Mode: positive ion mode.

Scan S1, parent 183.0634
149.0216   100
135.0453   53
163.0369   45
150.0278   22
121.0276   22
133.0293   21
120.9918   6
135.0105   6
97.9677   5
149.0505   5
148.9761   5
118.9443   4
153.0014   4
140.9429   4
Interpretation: Ion C9H11O4+, likely [M+H]+ of C9H10O4; structure open. RT 3.1 min.
Peaks:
- 121.0276: C7H5O2+ (C2H6O2 lost)
- 133.0293: C8H5O2+ (CH6O2 lost)
- 135.0453: C8H7O2+ (CH4O2 lost)
- 149.0216: C8H5O3+ (CH6O lost)

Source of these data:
Source given for the study: animalia
Acquired on: maXis
Preparation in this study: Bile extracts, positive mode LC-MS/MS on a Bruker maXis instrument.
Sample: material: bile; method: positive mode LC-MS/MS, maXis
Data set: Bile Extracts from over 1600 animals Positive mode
